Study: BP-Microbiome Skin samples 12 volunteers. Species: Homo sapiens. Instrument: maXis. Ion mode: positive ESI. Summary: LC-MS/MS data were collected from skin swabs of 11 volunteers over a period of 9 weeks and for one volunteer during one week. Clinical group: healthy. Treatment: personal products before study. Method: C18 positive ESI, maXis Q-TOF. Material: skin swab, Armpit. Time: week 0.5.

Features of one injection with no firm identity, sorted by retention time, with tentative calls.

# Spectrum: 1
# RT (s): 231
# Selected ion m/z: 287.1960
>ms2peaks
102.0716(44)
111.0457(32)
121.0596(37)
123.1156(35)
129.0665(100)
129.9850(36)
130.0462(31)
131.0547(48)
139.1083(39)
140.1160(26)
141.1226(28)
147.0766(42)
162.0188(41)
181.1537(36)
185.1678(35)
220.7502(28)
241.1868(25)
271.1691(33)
Best ion formula, uncertain: C14H27N2O4+. Some main peaks are unassigned, so the spectrum may be mixed.

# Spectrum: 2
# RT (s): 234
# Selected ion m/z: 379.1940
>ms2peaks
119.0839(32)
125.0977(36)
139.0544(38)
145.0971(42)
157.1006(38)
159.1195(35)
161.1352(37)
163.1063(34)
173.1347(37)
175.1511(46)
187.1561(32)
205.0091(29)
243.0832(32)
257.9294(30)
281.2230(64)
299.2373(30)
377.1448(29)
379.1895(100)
Best ion formula, uncertain: C21H31O4S+. Some main peaks are unassigned, so the spectrum may be mixed.

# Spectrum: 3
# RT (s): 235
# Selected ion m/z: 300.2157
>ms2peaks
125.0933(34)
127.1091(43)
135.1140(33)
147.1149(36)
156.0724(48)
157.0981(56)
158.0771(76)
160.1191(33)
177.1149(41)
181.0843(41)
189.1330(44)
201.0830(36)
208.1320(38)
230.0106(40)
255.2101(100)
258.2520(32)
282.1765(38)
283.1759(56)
Best ion formula, uncertain: C16H30NO4+. This scan alone may not settle the call. Some main peaks are unassigned, so the spectrum may be mixed.
